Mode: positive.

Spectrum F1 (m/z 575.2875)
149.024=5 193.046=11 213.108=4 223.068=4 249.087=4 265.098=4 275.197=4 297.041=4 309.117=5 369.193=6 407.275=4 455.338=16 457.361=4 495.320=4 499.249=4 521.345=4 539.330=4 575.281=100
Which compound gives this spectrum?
Precursor loses HPO3 to 495.320. No confident formula. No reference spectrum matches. Retention time: 6.1 min.

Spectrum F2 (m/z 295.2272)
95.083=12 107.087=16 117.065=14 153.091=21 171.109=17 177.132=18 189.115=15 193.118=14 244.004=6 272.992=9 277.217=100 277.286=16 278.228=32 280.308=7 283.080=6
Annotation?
Ion formula C18H31O3+; adduct and structure open. Estimated probability 0.97. Retention time: 6.2 min.
Peak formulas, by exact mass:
  107.087 = C8H11+
  153.091 = C9H13O2+
  277.217 = C18H29O2+ loss of H2O

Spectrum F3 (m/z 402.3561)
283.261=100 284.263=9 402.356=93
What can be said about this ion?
Ion formula probably C23H48NO4+. A better scan would help confirm this. Estimated probability 0.87. Retention time: 6.0 min.
Peak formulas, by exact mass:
  283.261 = C18H35O2+
  402.356 = precursor

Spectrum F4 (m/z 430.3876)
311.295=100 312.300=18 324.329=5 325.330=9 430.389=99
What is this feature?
Ion formula probably C25H52NO4+. A better scan would help confirm this. Estimated probability 0.79. Retention time: 6.5 min.
Peak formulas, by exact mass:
  311.295 = C20H39O2+
  430.389 = precursor

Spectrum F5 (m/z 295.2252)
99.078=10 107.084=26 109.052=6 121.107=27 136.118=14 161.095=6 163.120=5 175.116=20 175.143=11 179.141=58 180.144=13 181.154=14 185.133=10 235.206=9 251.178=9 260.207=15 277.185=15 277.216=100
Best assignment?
Likely formula C18H30O3 ([M+H]+, ion C18H31O3+). Retention time: 6.1 min.

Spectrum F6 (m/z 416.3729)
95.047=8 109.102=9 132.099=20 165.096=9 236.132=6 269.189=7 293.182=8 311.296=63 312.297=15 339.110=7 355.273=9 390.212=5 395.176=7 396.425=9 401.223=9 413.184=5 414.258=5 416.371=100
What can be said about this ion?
Ion formula probably C24H50NO4+. Retention time: 6.5 min.

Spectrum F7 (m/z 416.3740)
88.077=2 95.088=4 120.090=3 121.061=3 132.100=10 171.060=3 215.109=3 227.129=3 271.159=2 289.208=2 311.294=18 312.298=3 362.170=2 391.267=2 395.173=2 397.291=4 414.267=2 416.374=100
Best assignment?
Ion formula probably C24H50NO4+. Retention time: 6.4 min.

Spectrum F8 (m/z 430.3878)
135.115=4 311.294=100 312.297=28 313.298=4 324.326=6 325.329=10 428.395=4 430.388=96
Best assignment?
Ion formula probably C25H52NO4+. A better scan would help confirm this. Estimated probability 0.82. Retention time: 6.5 min.
Peak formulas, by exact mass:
  311.294 = C20H39O2+
  324.326 = C21H42NO+
  430.388 = precursor

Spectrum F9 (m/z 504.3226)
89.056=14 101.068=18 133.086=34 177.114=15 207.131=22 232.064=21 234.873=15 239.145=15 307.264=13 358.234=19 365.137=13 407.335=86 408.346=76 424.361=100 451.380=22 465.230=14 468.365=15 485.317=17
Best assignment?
Ion formula probably C22H50NO9S+. Retention time: 6.1 min.

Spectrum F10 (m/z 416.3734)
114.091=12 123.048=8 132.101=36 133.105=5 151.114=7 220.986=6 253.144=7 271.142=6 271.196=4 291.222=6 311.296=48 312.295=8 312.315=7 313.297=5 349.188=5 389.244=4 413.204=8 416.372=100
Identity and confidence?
Ion formula probably C24H50NO4+. Class: Fatty Acyls. Estimated probability 0.81. Retention time: 6.5 min.
Possible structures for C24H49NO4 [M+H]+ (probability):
  CCCCCCCCCCCCCCCCCC(=O)OCCN(CCO)CCO (0.17)
  2-[2,2-dihydroxyethyl(ethyl)amino]ethyl octadecanoate, CCCCCCCCCCCCCCCCCC(=O)OCCN(CC)CC(O)O (0.03)
  not listed (0.80)
Peak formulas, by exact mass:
  114.091 = C6H12NO+
  132.101 = C6H14NO2+
  311.296 = C20H39O2+
  416.372 = precursor

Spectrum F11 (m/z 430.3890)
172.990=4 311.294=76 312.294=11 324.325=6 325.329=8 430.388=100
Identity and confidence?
Ion formula probably C25H52NO4+. A better scan would help confirm this. Estimated probability 0.82. Retention time: 6.5 min.
Peak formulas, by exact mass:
  311.294 = C20H39O2+
  324.325 = C21H42NO+
  430.388 = precursor

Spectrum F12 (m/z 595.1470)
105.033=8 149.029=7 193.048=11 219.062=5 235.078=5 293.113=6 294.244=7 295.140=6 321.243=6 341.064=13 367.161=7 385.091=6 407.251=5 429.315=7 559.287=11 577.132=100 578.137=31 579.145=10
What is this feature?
Ion formula probably C30H27O13+. A better scan would help confirm this. Estimated probability 0.79. Retention time: 6.1 min.
Peak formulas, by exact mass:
  105.033 = C7H5O+
  341.064 = C18H13O7+
  385.091 = C20H17O8+
  577.132 = C30H25O12+ loss of H2O

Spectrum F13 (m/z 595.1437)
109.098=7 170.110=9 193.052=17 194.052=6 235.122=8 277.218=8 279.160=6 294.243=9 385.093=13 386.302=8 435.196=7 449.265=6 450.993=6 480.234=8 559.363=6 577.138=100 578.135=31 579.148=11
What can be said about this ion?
Ion formula probably C30H27O13+. Estimated probability 0.60. Retention time: 6.1 min.
Peak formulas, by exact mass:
  385.093 = C20H17O8+
  577.138 = C30H25O12+ loss of H2O

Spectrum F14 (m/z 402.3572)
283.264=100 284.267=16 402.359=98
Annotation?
Ion formula probably C23H48NO4+. A better scan would help confirm this. Estimated probability 0.87. Retention time: 6.0 min.
Peak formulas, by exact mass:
  283.264 = C18H35O2+
  402.359 = precursor

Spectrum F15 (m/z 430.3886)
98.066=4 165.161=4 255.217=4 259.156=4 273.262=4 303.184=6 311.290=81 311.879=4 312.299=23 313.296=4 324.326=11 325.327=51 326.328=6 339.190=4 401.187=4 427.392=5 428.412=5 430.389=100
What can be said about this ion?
Ion formula probably C25H52NO4+. A better scan would help confirm this. Retention time: 6.5 min.

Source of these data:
Source: Homo sapiens
Mass spectrometer: maXis
Preparation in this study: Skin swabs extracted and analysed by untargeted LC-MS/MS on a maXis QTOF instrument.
Material: skin swab
Clinical group: psoriasis
Data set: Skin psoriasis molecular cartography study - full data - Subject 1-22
